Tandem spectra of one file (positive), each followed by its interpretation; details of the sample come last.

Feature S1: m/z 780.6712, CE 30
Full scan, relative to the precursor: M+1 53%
109.1020  100 C8H13+
481.3868  47
67.0549  46 C5H7+
591.5347  34 C38H71O4+
641.6392  28
164.1804  28
520.7535  27
97.1015  24 C7H13+
127.1081  21
238.1546  20
127.0986  20
77.0562  20
Result: Composition C47H90NO7+; not identified further. Class: Glycerolipids. This scan alone may not settle the call. tR 40.3 min.

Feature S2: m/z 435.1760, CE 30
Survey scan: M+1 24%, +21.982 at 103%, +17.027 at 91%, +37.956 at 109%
93.0553  100 C3H9O3+
132.0448  56 C8H6NO+
75.0447  52 C3H7O2+
57.0343  43 C3H5O+
344.2333  18
106.0656  18 C7H8N+
392.6742  17
315.3351  16
56.0093  12
Result: Ion formula probably C21H27N2O8+. tR 40.4 min.
Candidates for C21H26N2O8 [M+H]+, with the chance of each: O=C(Nc1ccc(Cc2ccc(NC(=O)OCC(O)CO)cc2)cc1)OCC(O)CO (in silico), p=0.18; other, p=0.82

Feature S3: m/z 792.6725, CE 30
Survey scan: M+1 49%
109.1017  100 C8H13+
95.0866  52 C7H11+
537.2047  46
348.2434  41
180.9603  40
85.1014  39 C6H13+
224.2607  39
75.8769  36
113.0033  35
57.0706  35 C4H9+
81.0703  35 C6H9+
Result: Ion formula probably C48H90NO7+. tR 40.5 min.

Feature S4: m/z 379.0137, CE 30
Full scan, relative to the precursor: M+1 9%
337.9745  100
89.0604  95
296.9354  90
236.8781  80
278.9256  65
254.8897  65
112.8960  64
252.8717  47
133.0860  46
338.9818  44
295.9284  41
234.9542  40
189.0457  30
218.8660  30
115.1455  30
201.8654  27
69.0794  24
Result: Likely inorganic or metal-containing ion. tR 40.6 min.

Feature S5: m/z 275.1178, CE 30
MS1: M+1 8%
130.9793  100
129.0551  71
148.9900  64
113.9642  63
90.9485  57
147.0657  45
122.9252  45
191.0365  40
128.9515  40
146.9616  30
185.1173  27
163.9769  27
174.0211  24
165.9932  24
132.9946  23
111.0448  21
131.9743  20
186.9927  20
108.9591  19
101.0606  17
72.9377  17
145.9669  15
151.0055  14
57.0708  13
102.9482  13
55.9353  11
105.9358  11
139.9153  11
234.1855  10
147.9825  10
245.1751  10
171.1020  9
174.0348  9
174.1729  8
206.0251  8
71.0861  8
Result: Probably not a sample metabolite as such: iron adduct ion, FeC11H25NO3+. tR 40.3 min.

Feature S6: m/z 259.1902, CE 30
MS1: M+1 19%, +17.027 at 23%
129.0551  100 C6H9O3+
147.0655  63 C6H11O4+
101.0602  53 C5H9O2+
111.0445  52 C6H7O2+
122.9249  34
57.0707  25 C4H9+
135.0334  21
174.9854  19
177.0803  14
113.0603  13 C6H9O2+
171.1027  11 C9H15O3+ (C5H12O lost)
185.1180  10 C10H17O3+ (C4H10O lost)
217.0321  9
123.9408  8
175.0647  7
83.0495  6 C5H7O+
200.0195  6
158.0492  6
130.0580  5
69.0708  5 C5H9+
117.0223  5
217.9871  5
133.1509  4
160.9749  4
Result: [M+H]+ of C14H26O4; best candidate, uncertain: dibutyladipate, CCCCOC(=O)CCCCC(=O)OCCCC. Class: Fatty Acyls. tR 40.4 min.
Candidates for C14H26O4 [M+H]+, with the chance of each: dibutyladipate, CCCCOC(=O)CCCCC(=O)OCCCC, p=0.54; Diisobutyl adipate, CC(C)COC(=O)CCCCC(=O)OCC(C)C, p=0.19; other, p=0.27

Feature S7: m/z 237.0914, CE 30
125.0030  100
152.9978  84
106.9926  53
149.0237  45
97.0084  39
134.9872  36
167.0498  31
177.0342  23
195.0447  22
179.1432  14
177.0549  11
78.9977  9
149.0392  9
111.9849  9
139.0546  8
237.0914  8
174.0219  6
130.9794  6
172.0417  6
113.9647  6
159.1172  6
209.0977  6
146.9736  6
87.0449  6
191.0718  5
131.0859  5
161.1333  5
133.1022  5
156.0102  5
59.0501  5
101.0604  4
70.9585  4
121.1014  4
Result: Formula: undetermined. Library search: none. The spectrum may be mixed. tR 40.3 min.

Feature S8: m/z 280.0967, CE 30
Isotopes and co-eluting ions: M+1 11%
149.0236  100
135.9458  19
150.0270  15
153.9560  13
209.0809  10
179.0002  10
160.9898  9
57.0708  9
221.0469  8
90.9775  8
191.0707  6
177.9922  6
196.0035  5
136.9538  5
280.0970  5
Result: Candidate ion formulas, none certain: C17H14NO3+ (27% of fragment height). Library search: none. tR 40.3 min.

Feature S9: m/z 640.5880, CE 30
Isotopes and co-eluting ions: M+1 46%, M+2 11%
340.2933  100
342.3082  82
341.3031  80
339.2909  69 C21H39O3+
606.5565  48
95.0862  47 C7H11+
57.0707  44 C4H9+
83.0862  36 C6H11+
71.0862  33 C5H11+
97.1017  28 C7H13+
81.0706  28 C6H9+
343.3119  28
607.5543  24
109.1019  23 C8H13+
69.0709  20 C5H9+
85.1018  20 C6H13+
67.0551  16 C5H7+
96.0895  15
149.1326  15 C11H17+
72.0896  15
111.1174  15 C8H15+
135.1174  14 C10H15+
123.1170  14 C9H15+
266.2546  14
121.1014  14 C9H13+
122.1053  11
58.0742  10
576.1544  10
57.0342  10 C3H5O+
84.0896  9
70.0739  9
616.1149  9
110.1056  8
50.0548  7
Result: Composition C39H78NO5+; not identified further. Class: Glycerolipids. tR 40.4 min.

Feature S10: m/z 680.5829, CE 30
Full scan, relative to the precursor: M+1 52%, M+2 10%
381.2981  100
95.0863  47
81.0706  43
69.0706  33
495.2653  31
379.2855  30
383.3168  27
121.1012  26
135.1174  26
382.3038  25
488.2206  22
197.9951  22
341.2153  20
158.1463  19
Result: Ion formula probably C41H78NO6+. tR 40.4 min.

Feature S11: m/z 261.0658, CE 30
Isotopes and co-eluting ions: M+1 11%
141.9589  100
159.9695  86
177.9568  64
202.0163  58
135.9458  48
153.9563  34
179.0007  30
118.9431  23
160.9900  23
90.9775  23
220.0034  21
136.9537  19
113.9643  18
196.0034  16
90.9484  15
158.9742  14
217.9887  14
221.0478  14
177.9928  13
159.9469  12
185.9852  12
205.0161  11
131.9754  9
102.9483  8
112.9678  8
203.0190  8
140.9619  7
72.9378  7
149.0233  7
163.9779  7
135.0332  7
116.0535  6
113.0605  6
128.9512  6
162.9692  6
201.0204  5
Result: Probably not a sample metabolite as such: iron adduct ion, FeC9H19NO4+. tR 40.5 min.

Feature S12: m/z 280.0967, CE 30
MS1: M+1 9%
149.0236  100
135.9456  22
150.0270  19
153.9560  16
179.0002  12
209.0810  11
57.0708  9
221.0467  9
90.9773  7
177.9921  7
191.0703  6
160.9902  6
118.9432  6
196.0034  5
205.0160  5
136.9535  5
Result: Candidate ion formulas, none certain: C17H14NO3+ (30% of fragment height). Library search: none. tR 40.6 min.

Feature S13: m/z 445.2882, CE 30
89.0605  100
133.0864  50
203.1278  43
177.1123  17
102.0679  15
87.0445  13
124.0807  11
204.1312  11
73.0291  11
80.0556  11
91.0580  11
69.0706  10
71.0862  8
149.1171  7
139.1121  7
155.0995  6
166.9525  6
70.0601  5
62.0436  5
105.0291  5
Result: Formula: undetermined. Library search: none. The spectrum may be mixed. tR 40.6 min.

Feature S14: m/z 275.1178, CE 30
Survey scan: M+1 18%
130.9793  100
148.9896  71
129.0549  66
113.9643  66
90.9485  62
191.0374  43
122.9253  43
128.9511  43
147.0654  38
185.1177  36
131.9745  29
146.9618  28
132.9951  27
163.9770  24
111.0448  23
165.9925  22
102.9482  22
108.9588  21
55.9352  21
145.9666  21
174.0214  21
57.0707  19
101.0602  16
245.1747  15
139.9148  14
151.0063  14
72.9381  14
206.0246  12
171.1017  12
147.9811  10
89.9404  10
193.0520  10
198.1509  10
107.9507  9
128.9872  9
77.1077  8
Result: Probably not a sample metabolite as such: iron adduct ion, FeC11H25NO3+. tR 40.6 min.

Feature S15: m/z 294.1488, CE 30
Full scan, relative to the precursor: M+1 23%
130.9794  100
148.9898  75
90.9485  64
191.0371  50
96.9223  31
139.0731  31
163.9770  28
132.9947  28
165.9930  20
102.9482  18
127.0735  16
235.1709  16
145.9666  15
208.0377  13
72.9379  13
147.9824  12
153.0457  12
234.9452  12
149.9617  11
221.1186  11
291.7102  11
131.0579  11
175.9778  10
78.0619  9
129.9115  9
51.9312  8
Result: Probably not a sample metabolite as such: iron adduct ion, FeC12H30O4+. This scan alone may not settle the call. tR 40.6 min.

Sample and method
Organism listed for the study: Reticulitermes speratus
Mass spectrometer: Q Exactive
Run details: organism: Reticulitermes speratus; isolate: SQMC_MT548; sex: female
